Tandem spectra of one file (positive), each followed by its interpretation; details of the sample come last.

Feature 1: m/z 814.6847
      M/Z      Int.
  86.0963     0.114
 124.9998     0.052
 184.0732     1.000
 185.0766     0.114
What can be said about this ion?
Lipid SM 42:2;O2 (C47H93N2O6P, [M+H]+); chains and positions are not fixed. The selected precursor is its M+1 isotope peak. (p = 0.93). tR 641 s.

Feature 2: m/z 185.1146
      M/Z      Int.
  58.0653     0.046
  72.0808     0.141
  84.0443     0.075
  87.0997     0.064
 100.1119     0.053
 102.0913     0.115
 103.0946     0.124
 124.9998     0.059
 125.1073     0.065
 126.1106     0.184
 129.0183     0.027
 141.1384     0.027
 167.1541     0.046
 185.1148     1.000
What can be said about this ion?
Small ions: 125.1073 C7H13N2+. Formula: undetermined. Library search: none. tR 671 s.

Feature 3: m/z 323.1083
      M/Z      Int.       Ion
  56.0498     0.193  C3H6N+
  61.0108     0.177  C2H5S+
  98.0600     0.201 C5H8NO+
 102.0549     0.040 C4H8NO2+
 104.0528     1.000 C4H10NS+
 133.0317     0.276 C5H9O2S+ (loss of C7H14N2O2S)
 146.0634     0.322 C6H12NOS+ (loss of C6H11NO3S)
 150.0583     0.348 C5H12NO2S+ (loss of C7H11NO2S)
Identity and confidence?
Likely CSCCC(NC(=O)C(CCSC)NC(C)=O)C(=O)O or a close isomer (C12H22N2O4S2, [M+H]+). (p = 0.77). tR 612 s.
Candidates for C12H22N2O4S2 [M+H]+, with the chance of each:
- CSCCC(NC(=O)C(CCSC)NC(C)=O)C(=O)O: 0.77
- other: 0.23

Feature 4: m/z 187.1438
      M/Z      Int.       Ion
  58.0654     0.466 C3H8N+ (loss of C6H11NO2)
  81.0699     0.016
  83.0855     0.042 C6H11+ (loss of C3H8N2O2)
  84.0444     0.019 C4H6NO+ (loss of C5H13NO)
  88.0215     0.173
 112.0756     0.031 C6H10NO+ (loss of C3H9NO)
 123.1168     0.078
 124.1247     0.021
 141.1512     0.102
 187.1440     1.000 C9H19N2O2+ precursor
Identity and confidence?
[M+H]+ of C9H18N2O2; best candidate, uncertain: 2,2,6,6-tetramethyl-4-nitropiperidine, CC1(C)CC([N+](=O)[O-])CC(C)(C)N1. (p = 0.61). tR 622 s.
Candidates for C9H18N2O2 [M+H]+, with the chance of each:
- 2,2,6,6-tetramethyl-4-nitropiperidine, CC1(C)CC([N+](=O)[O-])CC(C)(C)N1: 0.61
- other: 0.39

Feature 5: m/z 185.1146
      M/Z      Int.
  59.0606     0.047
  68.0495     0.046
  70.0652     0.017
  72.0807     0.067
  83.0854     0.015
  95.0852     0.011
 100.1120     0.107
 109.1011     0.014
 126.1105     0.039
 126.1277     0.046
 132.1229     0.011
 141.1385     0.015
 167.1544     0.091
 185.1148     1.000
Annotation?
Formula: undetermined. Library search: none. tR 589 s.

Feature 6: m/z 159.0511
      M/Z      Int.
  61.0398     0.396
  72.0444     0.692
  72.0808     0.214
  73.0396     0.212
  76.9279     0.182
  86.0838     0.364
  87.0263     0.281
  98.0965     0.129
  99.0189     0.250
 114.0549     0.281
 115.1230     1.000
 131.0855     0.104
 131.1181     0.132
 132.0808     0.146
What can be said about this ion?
Ion formula C4H7N4O3+; adduct and structure open. tR 773 s.

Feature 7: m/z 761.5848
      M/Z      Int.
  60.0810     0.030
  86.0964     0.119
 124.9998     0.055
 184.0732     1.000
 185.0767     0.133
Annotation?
Likely the lipid PC 34:1 (C42H82NO8P, [M+H]+). The selected precursor is its M+1 isotope peak. (p = 0.87). tR 597 s.

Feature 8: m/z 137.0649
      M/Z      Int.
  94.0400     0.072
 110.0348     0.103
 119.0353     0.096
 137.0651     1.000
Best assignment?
Ion formula C5H6N5+; adduct and structure open. The selected precursor is its M+1 isotope peak. (p = 0.91) The spectrum may be mixed. tR 732 s.

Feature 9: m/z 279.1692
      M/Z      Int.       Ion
  86.0964     0.048 C5H12N+ (loss of C10H11NO3)
 120.0807     1.000 C8H10N+ (loss of C7H13NO3)
What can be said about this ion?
[M+H]+ of C15H22N2O3; a weak lead is H-Phe-Leu-OH, CC(C)CC(NC(=O)C(N)Cc1ccccc1)C(=O)O or something close to it. (p = 0.55). tR 732 s.

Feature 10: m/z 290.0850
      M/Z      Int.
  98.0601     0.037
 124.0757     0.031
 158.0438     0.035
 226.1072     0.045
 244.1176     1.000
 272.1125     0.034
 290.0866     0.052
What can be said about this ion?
Ion formula C10H13N5NaO4+; adduct and structure open. Another ion of the same compound would help confirm this. Much of the strong signal is not assigned to this ion. tR 735 s.

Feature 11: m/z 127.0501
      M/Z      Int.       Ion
  56.0498     0.015 C3H6N+ (loss of C2HNO2)
  57.0701     0.008
  58.0654     0.011
  71.0855     0.009
  72.0808     0.014
  81.0699     0.015
  82.0287     0.011 C4H4NO+ (loss of CH3NO)
  82.0651     0.010
  84.0444     0.069 C4H6NO+ (loss of HNCO)
  84.0808     0.093
 109.0396     0.049 C5H5N2O+ (loss of H2O)
 109.0648     0.010
 110.0237     0.218 C5H4NO2+ (loss of NH3)
 127.0502     1.000 C5H7N2O2+ precursor
What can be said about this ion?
[M+H]+ of C5H6N2O2; a weak lead is Thymine, Cc1cnc(O)nc1O or something close to it. (p = 0.66). tR 598 s.
Candidates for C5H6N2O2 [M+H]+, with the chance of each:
- Thymine, Cc1cnc(O)nc1O: 0.38
- 5-methyl-1,2-dihydropyridazine-3,4-dione, Cc1c[nH][nH]c(=O)c1=O: 0.12
- other: 0.50

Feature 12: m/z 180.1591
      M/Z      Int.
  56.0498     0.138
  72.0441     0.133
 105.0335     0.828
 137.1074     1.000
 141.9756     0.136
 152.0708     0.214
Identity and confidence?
Formula: undetermined. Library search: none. tR 670 s.

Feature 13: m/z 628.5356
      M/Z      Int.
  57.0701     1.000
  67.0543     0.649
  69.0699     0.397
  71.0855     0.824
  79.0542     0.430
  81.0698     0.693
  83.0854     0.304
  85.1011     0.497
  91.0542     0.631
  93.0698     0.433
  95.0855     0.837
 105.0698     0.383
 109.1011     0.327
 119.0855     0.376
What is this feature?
Small ions: 119.0855 C9H11+, 109.1011 C8H13+, 105.0698 C8H9+, 95.0855 C7H11+, 93.0698 C7H9+, 91.0542 C7H7+, 85.1011 C6H13+, 83.0854 C6H11+, 81.0698 C6H9+, 79.0542 C6H7+, 71.0855 C5H11+, 69.0699 C5H9+, 67.0543 C5H7+, 57.0701 C4H9+. Formula: undetermined. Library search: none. tR 646 s.

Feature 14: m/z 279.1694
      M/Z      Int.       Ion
  86.0964     0.054 C5H12N+ (loss of C10H11NO3)
 120.0808     1.000 C8H10N+ (loss of C7H13NO3)
Annotation?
[M+H]+ of C15H22N2O3; a weak lead is H-Phe-Leu-OH, CC(C)CC(NC(=O)C(N)Cc1ccccc1)C(=O)O or something close to it. (p = 0.55). tR 704 s.

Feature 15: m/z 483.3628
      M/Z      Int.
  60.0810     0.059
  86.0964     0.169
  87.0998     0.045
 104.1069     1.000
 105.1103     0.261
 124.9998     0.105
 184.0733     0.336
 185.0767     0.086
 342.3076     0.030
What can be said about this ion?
Tentatively the lipid LPC O-16:0 (C24H52NO6P, [M+H]+). The selected precursor is its M+1 isotope peak. (p = 0.64). tR 670 s.

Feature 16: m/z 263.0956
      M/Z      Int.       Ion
  56.0498     0.010  C3H6N+
  86.0600     0.025 C4H8NO+ (loss of C8H7N3S)
 104.0528     0.042 C4H10NS+ (loss of C8H5N3O)
 114.0550     0.011
 115.0212     0.022 C5H7OS+ (loss of C7H8N4)
 133.0318     0.024
 149.0822     0.017 C7H9N4+ (loss of C5H6OS)
 150.0583     0.032
 199.0974     0.007 C11H11N4+ (loss of CH4OS)
 222.0694     0.010 C10H12N3OS+ (loss of C2H3N)
 232.0775     0.049 C11H12N4S+•
 233.0856     0.013 C11H13N4S+ (loss of CH2O)
 245.0853     0.012 C12H13N4S+ (loss of H2O)
 263.0957     1.000 C12H15N4OS+ precursor
Identity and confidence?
[M+H]+ of C12H14N4OS, probably Thiochrome, CC1=C(CCO)SC2=Nc3nc(C)ncc3CN21. Likely class: Diazines. (p = 0.86). tR 740 s.
Candidates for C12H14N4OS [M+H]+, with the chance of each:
- Thiochrome, CC1=C(CCO)SC2=Nc3nc(C)ncc3CN21: 0.86
- other: 0.14

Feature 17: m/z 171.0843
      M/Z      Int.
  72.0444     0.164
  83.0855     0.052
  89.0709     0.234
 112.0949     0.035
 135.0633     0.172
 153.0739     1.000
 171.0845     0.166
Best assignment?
Ion formula C8H12NO3+; adduct and structure open. The selected precursor is its M+1 isotope peak. The spectrum may be mixed. tR 614 s.

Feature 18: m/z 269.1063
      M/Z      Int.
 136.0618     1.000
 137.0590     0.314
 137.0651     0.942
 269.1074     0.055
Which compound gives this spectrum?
[M+H]+ of C10H13N5O4, probably Adenosine, Nc1ncnc2c1ncn2C1OC(CO)C(O)C1O. The selected precursor is its M+1 isotope peak. (p = 0.83). tR 741 s.

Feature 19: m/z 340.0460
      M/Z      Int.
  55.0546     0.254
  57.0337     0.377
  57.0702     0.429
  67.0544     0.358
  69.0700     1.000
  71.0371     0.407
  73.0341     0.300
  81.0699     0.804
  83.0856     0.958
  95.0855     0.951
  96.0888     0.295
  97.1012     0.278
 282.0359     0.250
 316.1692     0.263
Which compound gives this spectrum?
Small ions: 97.1012 C7H13+, 95.0855 C7H11+, 83.0856 C6H11+, 81.0699 C6H9+, 69.0700 C5H9+, 67.0544 C5H7+, 57.0702 C4H9+, 57.0337 C3H5O+, 55.0546 C4H7+. Tentative formulas, best first: C14H14NO7S+ 0.15. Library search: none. tR 702 s.

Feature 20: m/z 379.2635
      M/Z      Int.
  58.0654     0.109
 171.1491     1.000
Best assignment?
Small ions: 171.1491 C9H19N2O+, 58.0654 C3H8N+. Formula: undetermined. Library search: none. tR 771 s.

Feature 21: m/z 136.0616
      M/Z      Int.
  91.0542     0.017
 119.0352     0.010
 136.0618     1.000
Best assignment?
Ion formula C5H6N5+; adduct and structure open. tR 694 s.

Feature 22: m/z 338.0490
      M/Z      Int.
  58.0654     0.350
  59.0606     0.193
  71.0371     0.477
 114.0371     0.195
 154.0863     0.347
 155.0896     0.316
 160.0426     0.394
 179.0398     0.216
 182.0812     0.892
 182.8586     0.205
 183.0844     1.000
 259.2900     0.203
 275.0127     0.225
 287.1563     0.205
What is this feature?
Small ions: 154.0863 C8H12NO2+, 59.0606 C2H7N2+, 58.0654 C3H8N+. Formula: undetermined. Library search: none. tR 734 s.

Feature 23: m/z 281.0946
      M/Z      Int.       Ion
  88.0215     0.995 C3H6NS+ (loss of C10H11NO3)
 120.0807     1.000 C8H10N+ (loss of C5H7NO3S)
 132.0807     0.175 C9H10N+ (loss of C4H7NO3S)
 149.0597     0.033
 166.0862     0.652 C9H12NO2+ (loss of C4H5NOS)
 178.0862     0.101 C10H12NO2+ (loss of C3H5NOS)
 190.0685     0.050 C11H12NS+ (loss of C2H5NO3)
 218.0632     0.044 C12H12NOS+ (loss of CH5NO2)
 235.0896     0.083 C12H15N2OS+ (loss of CH2O2)
Annotation?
[M+H]+ of C13H16N2O3S; a weak lead is 3-phenyl-2-(1,3-thiazolidine-4-carbonylamino)propanoic acid, O=C(O)C(Cc1ccccc1)NC(=O)C1CSCN1 or something close to it. (p = 0.58). tR 583 s.
Candidates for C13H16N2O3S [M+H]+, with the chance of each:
- 3-phenyl-2-(1,3-thiazolidine-4-carbonylamino)propanoic acid, O=C(O)C(Cc1ccccc1)NC(=O)C1CSCN1: 0.58
- other: 0.42

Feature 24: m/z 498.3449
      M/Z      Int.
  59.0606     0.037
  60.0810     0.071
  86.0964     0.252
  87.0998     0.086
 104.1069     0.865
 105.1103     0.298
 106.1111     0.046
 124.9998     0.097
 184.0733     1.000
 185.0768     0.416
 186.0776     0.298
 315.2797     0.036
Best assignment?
Ion formula C24H51NO7P+; adduct and structure open. The selected precursor is its M+2 isotope peak. (p = 0.95). tR 667 s.

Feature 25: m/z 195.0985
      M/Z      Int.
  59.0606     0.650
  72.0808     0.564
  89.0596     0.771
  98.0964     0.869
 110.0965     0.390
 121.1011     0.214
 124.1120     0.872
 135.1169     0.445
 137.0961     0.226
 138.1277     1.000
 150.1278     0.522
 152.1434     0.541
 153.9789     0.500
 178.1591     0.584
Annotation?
Small ions: 89.0596 C4H9O2+, 72.0808 C4H10N+, 59.0606 C2H7N2+. Formula: undetermined. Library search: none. tR 721 s.

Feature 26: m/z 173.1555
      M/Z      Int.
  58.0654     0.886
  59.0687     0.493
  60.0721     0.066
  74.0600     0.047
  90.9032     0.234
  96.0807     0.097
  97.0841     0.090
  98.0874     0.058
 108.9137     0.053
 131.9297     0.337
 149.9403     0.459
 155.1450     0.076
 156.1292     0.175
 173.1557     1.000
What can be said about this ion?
Ion formula C9H19N2O+; adduct and structure open. The selected precursor is its M+2 isotope peak. tR 771 s.

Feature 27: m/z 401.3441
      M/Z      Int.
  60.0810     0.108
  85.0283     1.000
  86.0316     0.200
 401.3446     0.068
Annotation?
Ion formula C23H46NO4+; adduct and structure open. The selected precursor is its M+1 isotope peak. (p = 0.98). tR 631 s.

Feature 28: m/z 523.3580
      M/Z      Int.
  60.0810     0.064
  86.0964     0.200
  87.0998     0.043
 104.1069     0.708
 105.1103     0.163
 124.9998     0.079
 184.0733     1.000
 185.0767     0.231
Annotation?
Ion formula C26H53NO7P+; adduct and structure open. Likely class: Glycerophospholipids. The selected precursor is its M+1 isotope peak. (p = 0.98). tR 680 s.

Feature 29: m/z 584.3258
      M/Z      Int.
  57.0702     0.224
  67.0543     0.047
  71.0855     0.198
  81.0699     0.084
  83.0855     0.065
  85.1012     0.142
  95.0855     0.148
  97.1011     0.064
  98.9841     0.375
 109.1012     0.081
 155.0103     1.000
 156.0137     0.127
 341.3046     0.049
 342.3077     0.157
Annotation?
Likely the lipid LPI 18:0 (C27H53O12P, [M+H-H2O]+). The selected precursor is its M+1 isotope peak. (p = 0.79). tR 773 s.

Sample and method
Source: Mus musculus
Mass spectrometer: Thermo Exactive Plus Orbitrap
Time: 9 h
Treatment: cystine starvation
Genotype: wild type
Method: HILIC, positive mode
Material: bone marrow-derived macrophages
Sample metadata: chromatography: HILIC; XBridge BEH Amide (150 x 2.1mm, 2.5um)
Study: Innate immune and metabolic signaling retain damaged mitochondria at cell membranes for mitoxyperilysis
